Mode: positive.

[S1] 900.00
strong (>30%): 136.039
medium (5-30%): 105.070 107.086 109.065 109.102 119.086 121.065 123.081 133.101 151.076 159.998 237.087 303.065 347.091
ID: By mass alone: 151.076 C9H11O2+, 133.101 C10H13+, 123.081 C8H11O+, 121.065 C8H9O+, 119.086 C9H11+, 109.102 C8H13+, 109.065 C7H9O+, 107.086 C8H11+, 105.070 C8H9+. No formula scored well. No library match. tR 11.1 min.

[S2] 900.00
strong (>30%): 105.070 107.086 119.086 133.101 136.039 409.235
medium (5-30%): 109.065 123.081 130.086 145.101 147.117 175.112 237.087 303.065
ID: By mass alone: 147.117 C11H15+, 145.101 C11H13+, 133.101 C10H13+, 130.086 C6H12NO2+, 123.081 C8H11O+, 119.086 C9H11+, 109.065 C7H9O+, 107.086 C8H11+, 105.070 C8H9+. No formula scored well. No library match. tR 11.1 min.

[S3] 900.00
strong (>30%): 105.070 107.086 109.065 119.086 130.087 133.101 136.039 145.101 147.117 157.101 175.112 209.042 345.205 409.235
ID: By mass alone: 157.101 C12H13+, 147.117 C11H15+, 145.101 C11H13+, 133.101 C10H13+, 130.087 C6H12NO2+, 119.086 C9H11+, 109.065 C7H9O+, 107.086 C8H11+, 105.070 C8H9+. No formula scored well. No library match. tR 11.2 min.

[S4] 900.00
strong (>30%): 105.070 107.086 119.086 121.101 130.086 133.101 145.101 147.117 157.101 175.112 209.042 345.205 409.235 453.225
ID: By mass alone: 157.101 C12H13+, 147.117 C11H15+, 145.101 C11H13+, 133.101 C10H13+, 130.086 C6H12NO2+, 121.101 C9H13+, 119.086 C9H11+, 107.086 C8H11+, 105.070 C8H9+. No formula scored well. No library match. tR 11.2 min.

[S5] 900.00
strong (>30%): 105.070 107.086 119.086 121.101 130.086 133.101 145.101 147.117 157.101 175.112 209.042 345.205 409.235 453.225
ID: By mass alone: 157.101 C12H13+, 147.117 C11H15+, 145.101 C11H13+, 133.101 C10H13+, 130.086 C6H12NO2+, 121.101 C9H13+, 119.086 C9H11+, 107.086 C8H11+, 105.070 C8H9+. No formula scored well. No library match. tR 11.2 min.

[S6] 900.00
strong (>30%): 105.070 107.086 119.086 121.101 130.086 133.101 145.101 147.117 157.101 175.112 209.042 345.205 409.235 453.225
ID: By mass alone: 157.101 C12H13+, 147.117 C11H15+, 145.101 C11H13+, 133.101 C10H13+, 130.086 C6H12NO2+, 121.101 C9H13+, 119.086 C9H11+, 107.086 C8H11+, 105.070 C8H9+. No formula scored well. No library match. tR 11.2 min.

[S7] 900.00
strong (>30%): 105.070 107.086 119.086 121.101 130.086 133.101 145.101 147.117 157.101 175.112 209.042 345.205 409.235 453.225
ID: By mass alone: 157.101 C12H13+, 147.117 C11H15+, 145.101 C11H13+, 133.101 C10H13+, 130.086 C6H12NO2+, 121.101 C9H13+, 119.086 C9H11+, 107.086 C8H11+, 105.070 C8H9+. No formula scored well. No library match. tR 11.2 min.

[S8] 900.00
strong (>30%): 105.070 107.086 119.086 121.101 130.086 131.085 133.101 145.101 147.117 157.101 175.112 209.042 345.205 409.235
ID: By mass alone: 157.101 C12H13+, 147.117 C11H15+, 145.101 C11H13+, 133.101 C10H13+, 131.085 C10H11+, 130.086 C6H12NO2+, 121.101 C9H13+, 119.086 C9H11+, 107.086 C8H11+, 105.070 C8H9+. No formula scored well. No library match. tR 11.2 min.

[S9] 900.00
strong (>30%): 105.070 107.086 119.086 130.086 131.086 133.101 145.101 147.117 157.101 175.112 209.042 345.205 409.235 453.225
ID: By mass alone: 157.101 C12H13+, 147.117 C11H15+, 145.101 C11H13+, 133.101 C10H13+, 131.086 C10H11+, 130.086 C6H12NO2+, 119.086 C9H11+, 107.086 C8H11+, 105.070 C8H9+. No formula scored well. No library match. tR 11.2 min.

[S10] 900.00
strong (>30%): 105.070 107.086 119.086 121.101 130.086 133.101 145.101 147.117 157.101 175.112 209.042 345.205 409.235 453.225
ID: By mass alone: 157.101 C12H13+, 147.117 C11H15+, 145.101 C11H13+, 133.101 C10H13+, 130.086 C6H12NO2+, 121.101 C9H13+, 119.086 C9H11+, 107.086 C8H11+, 105.070 C8H9+. No formula scored well. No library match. tR 11.2 min.

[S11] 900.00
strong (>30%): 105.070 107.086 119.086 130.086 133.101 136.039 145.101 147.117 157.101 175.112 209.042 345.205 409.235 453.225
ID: By mass alone: 157.101 C12H13+, 147.117 C11H15+, 145.101 C11H13+, 133.101 C10H13+, 130.086 C6H12NO2+, 119.086 C9H11+, 107.086 C8H11+, 105.070 C8H9+. No formula scored well. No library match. tR 11.2 min.

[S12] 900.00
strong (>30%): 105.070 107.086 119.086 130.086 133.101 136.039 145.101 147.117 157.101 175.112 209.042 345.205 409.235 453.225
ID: By mass alone: 157.101 C12H13+, 147.117 C11H15+, 145.101 C11H13+, 133.101 C10H13+, 130.086 C6H12NO2+, 119.086 C9H11+, 107.086 C8H11+, 105.070 C8H9+. No formula scored well. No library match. tR 11.2 min.

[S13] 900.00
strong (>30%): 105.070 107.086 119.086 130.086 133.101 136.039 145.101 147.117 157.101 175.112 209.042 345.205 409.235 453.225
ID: By mass alone: 157.101 C12H13+, 147.117 C11H15+, 145.101 C11H13+, 133.101 C10H13+, 130.086 C6H12NO2+, 119.086 C9H11+, 107.086 C8H11+, 105.070 C8H9+. No formula scored well. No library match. tR 11.2 min.

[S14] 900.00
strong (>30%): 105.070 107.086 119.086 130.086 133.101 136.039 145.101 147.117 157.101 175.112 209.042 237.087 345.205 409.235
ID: By mass alone: 157.101 C12H13+, 147.117 C11H15+, 145.101 C11H13+, 133.101 C10H13+, 130.086 C6H12NO2+, 119.086 C9H11+, 107.086 C8H11+, 105.070 C8H9+. No formula scored well. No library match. tR 11.2 min.

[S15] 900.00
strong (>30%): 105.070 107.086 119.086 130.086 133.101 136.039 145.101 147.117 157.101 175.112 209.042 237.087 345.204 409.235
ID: By mass alone: 157.101 C12H13+, 147.117 C11H15+, 145.101 C11H13+, 133.101 C10H13+, 130.086 C6H12NO2+, 119.086 C9H11+, 107.086 C8H11+, 105.070 C8H9+. No formula scored well. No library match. tR 11.2 min.

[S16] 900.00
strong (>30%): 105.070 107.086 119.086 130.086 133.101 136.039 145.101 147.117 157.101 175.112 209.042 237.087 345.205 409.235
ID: By mass alone: 157.101 C12H13+, 147.117 C11H15+, 145.101 C11H13+, 133.101 C10H13+, 130.086 C6H12NO2+, 119.086 C9H11+, 107.086 C8H11+, 105.070 C8H9+. No formula scored well. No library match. tR 11.3 min.

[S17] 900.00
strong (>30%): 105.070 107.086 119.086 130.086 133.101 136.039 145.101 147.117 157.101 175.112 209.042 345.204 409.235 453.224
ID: By mass alone: 157.101 C12H13+, 147.117 C11H15+, 145.101 C11H13+, 133.101 C10H13+, 130.086 C6H12NO2+, 119.086 C9H11+, 107.086 C8H11+, 105.070 C8H9+. No formula scored well. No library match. tR 11.3 min.

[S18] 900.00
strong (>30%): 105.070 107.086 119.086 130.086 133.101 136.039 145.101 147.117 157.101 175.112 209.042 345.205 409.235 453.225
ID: By mass alone: 157.101 C12H13+, 147.117 C11H15+, 145.101 C11H13+, 133.101 C10H13+, 130.086 C6H12NO2+, 119.086 C9H11+, 107.086 C8H11+, 105.070 C8H9+. No formula scored well. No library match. tR 11.3 min.

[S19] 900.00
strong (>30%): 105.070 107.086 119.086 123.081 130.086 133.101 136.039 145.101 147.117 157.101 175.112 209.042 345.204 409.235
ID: By mass alone: 157.101 C12H13+, 147.117 C11H15+, 145.101 C11H13+, 133.101 C10H13+, 130.086 C6H12NO2+, 123.081 C8H11O+, 119.086 C9H11+, 107.086 C8H11+, 105.070 C8H9+. No formula scored well. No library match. tR 11.3 min.

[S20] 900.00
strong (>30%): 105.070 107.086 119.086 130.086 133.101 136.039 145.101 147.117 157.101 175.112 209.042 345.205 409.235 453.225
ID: By mass alone: 157.101 C12H13+, 147.117 C11H15+, 145.101 C11H13+, 133.101 C10H13+, 130.086 C6H12NO2+, 119.086 C9H11+, 107.086 C8H11+, 105.070 C8H9+. No formula scored well. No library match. tR 11.3 min.

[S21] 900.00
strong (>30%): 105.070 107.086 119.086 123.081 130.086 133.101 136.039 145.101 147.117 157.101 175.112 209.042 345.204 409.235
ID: By mass alone: 157.101 C12H13+, 147.117 C11H15+, 145.101 C11H13+, 133.101 C10H13+, 130.086 C6H12NO2+, 123.081 C8H11O+, 119.086 C9H11+, 107.086 C8H11+, 105.070 C8H9+. No formula scored well. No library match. tR 11.3 min.

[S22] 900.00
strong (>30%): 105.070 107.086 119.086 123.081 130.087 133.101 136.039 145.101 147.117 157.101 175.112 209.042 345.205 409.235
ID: By mass alone: 157.101 C12H13+, 147.117 C11H15+, 145.101 C11H13+, 133.101 C10H13+, 130.087 C6H12NO2+, 123.081 C8H11O+, 119.086 C9H11+, 107.086 C8H11+, 105.070 C8H9+. No formula scored well. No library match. tR 11.3 min.

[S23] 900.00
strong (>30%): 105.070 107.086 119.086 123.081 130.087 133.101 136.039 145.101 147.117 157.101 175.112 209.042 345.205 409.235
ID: By mass alone: 157.101 C12H13+, 147.117 C11H15+, 145.101 C11H13+, 133.101 C10H13+, 130.087 C6H12NO2+, 123.081 C8H11O+, 119.086 C9H11+, 107.086 C8H11+, 105.070 C8H9+. No formula scored well. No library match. tR 11.3 min.

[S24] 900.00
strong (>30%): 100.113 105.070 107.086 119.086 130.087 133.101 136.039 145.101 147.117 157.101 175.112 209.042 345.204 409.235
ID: By mass alone: 157.101 C12H13+, 147.117 C11H15+, 145.101 C11H13+, 133.101 C10H13+, 130.087 C6H12NO2+, 119.086 C9H11+, 107.086 C8H11+, 105.070 C8H9+, 100.113 C6H14N+. No formula scored well. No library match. tR 11.3 min.

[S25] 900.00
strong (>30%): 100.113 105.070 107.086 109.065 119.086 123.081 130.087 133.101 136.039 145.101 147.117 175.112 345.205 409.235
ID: By mass alone: 147.117 C11H15+, 145.101 C11H13+, 133.101 C10H13+, 130.087 C6H12NO2+, 123.081 C8H11O+, 119.086 C9H11+, 109.065 C7H9O+, 107.086 C8H11+, 105.070 C8H9+, 100.113 C6H14N+. No formula scored well. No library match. tR 11.3 min.

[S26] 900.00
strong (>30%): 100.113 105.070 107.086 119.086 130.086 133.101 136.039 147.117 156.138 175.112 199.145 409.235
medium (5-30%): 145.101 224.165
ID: By mass alone: 156.138 C9H18NO+, 147.117 C11H15+, 145.101 C11H13+, 133.101 C10H13+, 130.086 C6H12NO2+, 119.086 C9H11+, 107.086 C8H11+, 105.070 C8H9+, 100.113 C6H14N+. No formula scored well. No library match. tR 11.3 min.

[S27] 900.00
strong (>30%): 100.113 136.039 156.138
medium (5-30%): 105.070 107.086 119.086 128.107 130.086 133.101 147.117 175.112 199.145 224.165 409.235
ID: By mass alone: 156.138 C9H18NO+, 147.117 C11H15+, 133.101 C10H13+, 130.086 C6H12NO2+, 128.107 C7H14NO+, 119.086 C9H11+, 107.086 C8H11+, 105.070 C8H9+, 100.113 C6H14N+. No formula scored well. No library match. tR 11.3 min.

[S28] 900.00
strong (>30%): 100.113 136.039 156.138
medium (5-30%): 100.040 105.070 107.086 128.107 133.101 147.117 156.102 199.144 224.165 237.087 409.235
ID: By mass alone: 156.138 C9H18NO+, 156.102 C8H14NO2+, 147.117 C11H15+, 133.101 C10H13+, 128.107 C7H14NO+, 107.086 C8H11+, 105.070 C8H9+, 100.113 C6H14N+, 100.040 C4H6NO2+. No formula scored well. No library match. tR 11.3 min.

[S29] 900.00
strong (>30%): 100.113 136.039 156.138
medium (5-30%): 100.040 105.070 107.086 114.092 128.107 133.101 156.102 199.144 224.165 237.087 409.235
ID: By mass alone: 156.138 C9H18NO+, 156.102 C8H14NO2+, 133.101 C10H13+, 128.107 C7H14NO+, 114.092 C6H12NO+, 107.086 C8H11+, 105.070 C8H9+, 100.113 C6H14N+, 100.040 C4H6NO2+. No formula scored well. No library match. tR 11.4 min.

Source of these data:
Mass spectrometer: Q Exactive HF
Study design: A mixture of known natural products was analysed to compare data-dependent MS/MS acquisition with all-ion fragmentation on the same instrument. The runs differ only in acquisition mode.
Preparation in this study: Mixture of known natural product standards analysed on a Q Exactive HF with DDA MS/MS or all-ion fragmentation.
Method: all ion fragmentation (AIF), Q Exactive HF
Run type: standard
Material: mixture of known natural products
Project: DDA MS/MS and AIF of a mixture of known Natural Products.
